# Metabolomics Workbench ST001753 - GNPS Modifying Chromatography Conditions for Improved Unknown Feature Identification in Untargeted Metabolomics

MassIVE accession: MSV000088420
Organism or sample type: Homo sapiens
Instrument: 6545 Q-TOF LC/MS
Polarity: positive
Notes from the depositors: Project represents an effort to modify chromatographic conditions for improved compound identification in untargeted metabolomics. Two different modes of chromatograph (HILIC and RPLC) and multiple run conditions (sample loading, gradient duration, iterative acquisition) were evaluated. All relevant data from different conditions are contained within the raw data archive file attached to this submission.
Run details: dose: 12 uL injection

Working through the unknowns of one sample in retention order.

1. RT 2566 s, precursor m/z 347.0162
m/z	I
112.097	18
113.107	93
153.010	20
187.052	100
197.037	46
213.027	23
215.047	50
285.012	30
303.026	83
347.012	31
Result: Losses from the precursor: CO2 to 303.026. Low-mass fragments fit 113.107 C6H13N2+. Formula candidates: C9H14N2NaO7P2+, score 0.09. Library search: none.

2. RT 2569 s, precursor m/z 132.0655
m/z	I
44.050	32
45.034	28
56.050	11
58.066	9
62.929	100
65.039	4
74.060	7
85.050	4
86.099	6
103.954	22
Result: Ion C5H10NO3+, likely [M+H]+ of C5H9NO3; structure open. Some main peaks are unassigned, so the spectrum may be mixed.

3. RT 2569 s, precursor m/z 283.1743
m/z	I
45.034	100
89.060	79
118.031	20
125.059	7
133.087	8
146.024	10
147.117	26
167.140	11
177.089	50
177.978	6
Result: [M+H]+ of C12H26O7; best candidate, uncertain: Hexaethylene glycol, OCCOCCOCCOCCOCCOCCO. The call may need more than this one scan.
Possible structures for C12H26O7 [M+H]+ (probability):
- Hexaethylene glycol, OCCOCCOCCOCCOCCOCCO: 0.50
- something else: 0.50
Peak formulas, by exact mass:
- 45.034: C2H5O+
- 89.060: C4H9O2+
- 125.059: C7H9O2+
- 147.117: C11H15+

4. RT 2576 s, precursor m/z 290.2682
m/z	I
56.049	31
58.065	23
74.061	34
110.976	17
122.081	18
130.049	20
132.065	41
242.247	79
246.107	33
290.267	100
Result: Tentative composition C16H36NO3+.

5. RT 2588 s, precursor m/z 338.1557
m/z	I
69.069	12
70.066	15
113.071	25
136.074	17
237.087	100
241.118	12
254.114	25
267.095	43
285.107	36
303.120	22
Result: Ion C12H24N3O8+, likely [M+H]+ of C12H23N3O8; structure open.
Possible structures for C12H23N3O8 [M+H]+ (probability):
- NC(=O)NCCCC(NCC(=O)C(O)C(O)C(O)CO)C(=O)O (in silico): 0.11
- NC(=O)NCCCC(NCC1(O)OC(CO)C(O)C1O)C(=O)O (in silico): 0.03
- something else: 0.86
Peak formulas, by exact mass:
- 69.069: C5H9+
- 70.066: C4H8N+
- 113.071: C5H9N2O+
- 237.087: C11H13N2O4+
- 241.118: C11H17N2O4+
- 254.114: C11H16N3O4+
- 285.107: C12H17N2O6+
- 303.120: C12H19N2O7+

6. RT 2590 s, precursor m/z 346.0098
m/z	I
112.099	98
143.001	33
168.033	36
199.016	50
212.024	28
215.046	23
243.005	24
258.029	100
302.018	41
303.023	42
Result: Formula: undetermined. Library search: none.

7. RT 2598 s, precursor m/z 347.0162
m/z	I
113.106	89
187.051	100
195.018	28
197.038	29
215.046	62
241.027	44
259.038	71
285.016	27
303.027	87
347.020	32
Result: Losses from the precursor: CO2 to 303.027. Formula: undetermined. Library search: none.

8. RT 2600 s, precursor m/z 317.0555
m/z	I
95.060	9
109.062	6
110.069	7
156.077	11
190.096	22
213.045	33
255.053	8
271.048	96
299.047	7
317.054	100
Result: Low-mass fragments fit 95.060 C5H7N2+. Formula: undetermined. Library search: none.

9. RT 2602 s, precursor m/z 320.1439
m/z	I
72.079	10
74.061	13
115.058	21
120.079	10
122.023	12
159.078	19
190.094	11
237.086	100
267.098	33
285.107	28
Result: Tentative composition C12H22N3O7+. This scan alone may not settle the call.
Peak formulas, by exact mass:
- 122.023: C6H4NO2+
- 159.078: C9H9N3+•
- 237.086: C11H13N2O4+
- 267.098: C12H15N2O5+
- 285.107: C12H17N2O6+

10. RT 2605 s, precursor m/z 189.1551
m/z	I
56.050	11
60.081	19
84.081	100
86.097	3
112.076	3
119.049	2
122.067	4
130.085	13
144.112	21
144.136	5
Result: Formula: undetermined. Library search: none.

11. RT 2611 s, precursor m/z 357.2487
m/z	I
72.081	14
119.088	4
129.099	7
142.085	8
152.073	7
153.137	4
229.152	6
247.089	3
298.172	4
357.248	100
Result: Low-mass fragments fit 72.081 C4H10N+. Formula: undetermined. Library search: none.

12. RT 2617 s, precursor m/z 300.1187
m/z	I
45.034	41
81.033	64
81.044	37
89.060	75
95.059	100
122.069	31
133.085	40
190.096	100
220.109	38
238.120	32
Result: Tentative composition C12H18N3O6+.
Peak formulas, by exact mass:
- 45.034: C2H5O+
- 81.033: C5H5O+
- 81.044: C4H5N2+
- 89.060: C4H9O2+
- 95.059: C5H7N2+
- 133.085: C6H13O3+
- 220.109: C11H14N3O2+

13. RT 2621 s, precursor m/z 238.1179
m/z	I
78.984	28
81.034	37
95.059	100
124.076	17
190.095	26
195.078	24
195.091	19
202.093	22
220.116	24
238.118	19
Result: Low-mass fragments fit 124.076 C7H10NO+, 81.034 C5H5O+. Formula candidates: C11H16N3O3+, score 0.17. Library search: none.

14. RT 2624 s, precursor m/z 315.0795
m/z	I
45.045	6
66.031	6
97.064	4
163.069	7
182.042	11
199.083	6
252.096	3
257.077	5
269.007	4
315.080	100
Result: [M+Na]+ of C10H16N2O8, probably EDTA, O=C(O)CN(CCN(CC(=O)O)CC(=O)O)CC(=O)O.
Possible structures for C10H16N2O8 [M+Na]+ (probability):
- EDTA, O=C(O)CN(CCN(CC(=O)O)CC(=O)O)CC(=O)O: 0.71
- something else: 0.29
Peak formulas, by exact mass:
- 66.031: C2H5NNa+
- 97.064: C6H9O+
- 182.042: C6H9NNaO4+
- 199.083: C9H13NO4+•
- 257.077: C10H13N2O6+
- 315.080: precursor

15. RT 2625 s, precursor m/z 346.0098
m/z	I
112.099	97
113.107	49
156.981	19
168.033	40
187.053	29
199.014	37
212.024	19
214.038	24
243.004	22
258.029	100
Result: Low-mass fragments fit 113.107 C6H13N2+. Formula: undetermined. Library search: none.

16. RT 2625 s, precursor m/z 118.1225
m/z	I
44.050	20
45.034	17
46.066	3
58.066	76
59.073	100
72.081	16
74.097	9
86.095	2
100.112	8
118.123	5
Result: [M+H]+ of C6H15NO, probably N,N-Diethylethanolamine, CCN(CC)CCO.
Possible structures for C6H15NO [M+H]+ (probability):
- N,N-Diethylethanolamine, CCN(CC)CCO: 0.80
- something else: 0.20
Peak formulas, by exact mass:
- 44.050: C2H6N+
- 45.034: C2H5O+
- 58.066: C3H8N+
- 72.081: C4H10N+
- 74.097: C4H12N+
- 100.112: C6H14N+
- 118.123: precursor

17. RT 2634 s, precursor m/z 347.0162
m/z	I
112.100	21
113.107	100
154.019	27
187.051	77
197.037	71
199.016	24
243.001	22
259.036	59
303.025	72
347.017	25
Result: Losses from the precursor: CO2 to 303.025. Low-mass fragments fit 113.107 C6H13N2+. Formula candidates: C9H14N2NaO7P2+, score 0.09. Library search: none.

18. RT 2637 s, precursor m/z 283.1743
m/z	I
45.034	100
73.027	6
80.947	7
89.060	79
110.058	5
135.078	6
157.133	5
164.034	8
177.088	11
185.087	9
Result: [M+H]+ of C12H26O7; best candidate, uncertain: Hexaethylene glycol, OCCOCCOCCOCCOCCOCCO. This scan alone may not settle the call.
Possible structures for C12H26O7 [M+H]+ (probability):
- Hexaethylene glycol, OCCOCCOCCOCCOCCOCCO: 0.53
- something else: 0.47
Peak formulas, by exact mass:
- 45.034: C2H5O+
- 89.060: C4H9O2+

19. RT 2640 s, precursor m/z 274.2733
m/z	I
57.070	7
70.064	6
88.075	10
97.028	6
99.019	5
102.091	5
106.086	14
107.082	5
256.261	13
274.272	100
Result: Tentatively Lauryldiethanolamine, CCCCCCCCCCCCN(CCO)CCO or a related isomer (C16H35NO2, [M+H]+).

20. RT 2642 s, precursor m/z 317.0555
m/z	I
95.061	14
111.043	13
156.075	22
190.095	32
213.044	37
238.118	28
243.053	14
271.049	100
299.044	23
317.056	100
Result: Losses from the precursor: H2O to 299.044, CH2O2 to 271.049. Low-mass fragments fit 95.061 C5H7N2+. Formula: undetermined. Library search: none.

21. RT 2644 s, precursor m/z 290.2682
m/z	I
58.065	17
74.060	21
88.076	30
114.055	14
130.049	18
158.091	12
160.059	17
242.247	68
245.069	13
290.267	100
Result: Tentative composition C16H36NO3+.
Possible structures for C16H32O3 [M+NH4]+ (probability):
- 16-hydroxypalmitic acid, O=C(O)CCCCCCCCCCCCCCCO: 0.07
- hydroxyhexadecanoate, CCCCCCCCCCCCCCC(O)C(=O)O: 0.03
- something else: 0.90
Peak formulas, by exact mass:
- 58.065: C3H8N+
- 74.060: C3H8NO+
- 88.076: C4H10NO+
- 242.247: C15H32NO+
- 290.267: precursor

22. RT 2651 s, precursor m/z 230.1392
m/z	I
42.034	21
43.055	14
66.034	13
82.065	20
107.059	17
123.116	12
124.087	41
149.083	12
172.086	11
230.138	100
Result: Low-mass fragments fit 82.065 C5H8N+, 66.034 C4H4N+, 43.055 C3H7+, 42.034 C2H4N+. Formula: undetermined. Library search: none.

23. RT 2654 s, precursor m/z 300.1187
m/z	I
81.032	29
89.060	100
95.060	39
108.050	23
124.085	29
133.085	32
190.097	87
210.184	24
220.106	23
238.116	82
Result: Ion C12H18N3O6+, likely [M+H]+ of C12H17N3O6; structure open.
Possible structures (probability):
- <small>D</small>-Fructose-<small>L</small>-histidine, O=C(O)C(Cc1cnc[nH]1)NCC(=O)C(O)C(O)C(O)CO as [M+H-H2O]+: 0.10
- O=C(C=C(O)C(O)CO)CNC(Cc1cnc[nH]1)C(=O)O as [M+H]+ (in silico): 0.03
- something else: 0.87
Peak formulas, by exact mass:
- 89.060: C4H9O2+
- 95.060: C5H7N2+
- 190.097: C10H12N3O+

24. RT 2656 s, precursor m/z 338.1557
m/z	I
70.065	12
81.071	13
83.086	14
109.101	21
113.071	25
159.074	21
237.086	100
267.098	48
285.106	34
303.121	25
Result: Ion C12H24N3O8+, likely [M+H]+ of C12H23N3O8; structure open.
Possible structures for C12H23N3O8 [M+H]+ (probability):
- NC(=O)NCCCC(NCC(=O)C(O)C(O)C(O)CO)C(=O)O (in silico): 0.11
- NC(=O)NCCCC(NCC1(O)OC(CO)C(O)C1O)C(=O)O (in silico): 0.03
- something else: 0.86
Peak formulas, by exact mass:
- 70.065: C4H8N+
- 81.071: C6H9+
- 83.086: C6H11+
- 109.101: C8H13+
- 113.071: C5H9N2O+
- 237.086: C11H13N2O4+
- 267.098: C12H15N2O5+
- 285.106: C12H17N2O6+

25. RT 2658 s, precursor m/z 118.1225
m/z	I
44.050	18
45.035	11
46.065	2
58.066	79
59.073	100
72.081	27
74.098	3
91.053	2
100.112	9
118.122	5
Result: [M+H]+ of C6H15NO, probably N,N-Diethylethanolamine, CCN(CC)CCO.
Possible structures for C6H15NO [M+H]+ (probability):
- N,N-Diethylethanolamine, CCN(CC)CCO: 0.80
- something else: 0.20
Peak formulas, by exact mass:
- 44.050: C2H6N+
- 58.066: C3H8N+
- 72.081: C4H10N+
- 100.112: C6H14N+
- 118.122: precursor

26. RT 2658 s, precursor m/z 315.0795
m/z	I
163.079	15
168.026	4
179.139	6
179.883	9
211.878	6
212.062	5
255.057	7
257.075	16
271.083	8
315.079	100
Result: Tentative composition C16H15N2O3S+.

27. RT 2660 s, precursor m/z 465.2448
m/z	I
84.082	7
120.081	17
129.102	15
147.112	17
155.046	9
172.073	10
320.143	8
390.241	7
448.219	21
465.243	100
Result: Tentative composition C21H33N6O6+.
Peak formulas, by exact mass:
- 120.081: C8H10N+
- 129.102: C6H13N2O+
- 147.112: C6H15N2O2+
- 155.046: C6H7N2O3+
- 320.143: C10H20N6O6+•
- 448.219: C21H30N5O6+
- 465.243: precursor

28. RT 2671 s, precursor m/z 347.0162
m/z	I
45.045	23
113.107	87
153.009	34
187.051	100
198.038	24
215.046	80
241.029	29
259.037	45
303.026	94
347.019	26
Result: Losses from the precursor: CO2 to 303.026. Low-mass fragments fit 113.107 C6H13N2+. Formula: undetermined. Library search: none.

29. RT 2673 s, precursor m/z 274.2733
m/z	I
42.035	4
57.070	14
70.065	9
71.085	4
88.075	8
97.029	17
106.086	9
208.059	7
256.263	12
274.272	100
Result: Ion formula C16H36NO2+; adduct and structure open.

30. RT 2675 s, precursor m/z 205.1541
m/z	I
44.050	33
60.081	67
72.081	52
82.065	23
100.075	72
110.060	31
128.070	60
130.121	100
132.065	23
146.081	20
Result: Tentative composition C9H21N2O3+.
Peak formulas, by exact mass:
- 44.050: C2H6N+
- 60.081: C3H10N+
- 72.081: C4H10N+
- 82.065: C5H8N+
- 100.075: C5H10NO+
- 110.060: C6H8NO+
- 128.070: C6H10NO2+
- 132.065: C5H10NO3+
- 146.081: C6H12NO3+

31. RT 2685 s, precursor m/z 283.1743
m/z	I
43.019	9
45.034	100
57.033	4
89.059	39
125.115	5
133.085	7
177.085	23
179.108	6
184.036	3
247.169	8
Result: [M+H]+ of C12H26O7; best candidate, uncertain: Hexaethylene glycol, OCCOCCOCCOCCOCCOCCO. The call may need more than this one scan.
Possible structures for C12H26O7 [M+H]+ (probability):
- Hexaethylene glycol, OCCOCCOCCOCCOCCOCCO: 0.61
- something else: 0.39
Peak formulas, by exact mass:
- 45.034: C2H5O+
- 57.033: C3H5O+
- 89.059: C4H9O2+
- 179.108: C11H15O2+

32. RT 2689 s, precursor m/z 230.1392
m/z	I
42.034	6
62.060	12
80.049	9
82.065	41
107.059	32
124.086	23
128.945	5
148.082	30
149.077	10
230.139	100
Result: Ion formula C12H16N5+; adduct and structure open.

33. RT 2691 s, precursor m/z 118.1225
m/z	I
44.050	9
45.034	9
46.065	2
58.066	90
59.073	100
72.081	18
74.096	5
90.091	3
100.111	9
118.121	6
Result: [M+H]+ of C6H15NO, probably N,N-Diethylethanolamine, CCN(CC)CCO.
Possible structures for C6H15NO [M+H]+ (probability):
- N,N-Diethylethanolamine, CCN(CC)CCO: 0.80
- something else: 0.20
Peak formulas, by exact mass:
- 44.050: C2H6N+
- 45.034: C2H5O+
- 58.066: C3H8N+
- 72.081: C4H10N+
- 74.096: C4H12N+
- 100.111: C6H14N+

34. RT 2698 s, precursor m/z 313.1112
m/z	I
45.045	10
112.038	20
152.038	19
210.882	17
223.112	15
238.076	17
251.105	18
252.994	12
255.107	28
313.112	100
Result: Formula: undetermined. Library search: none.
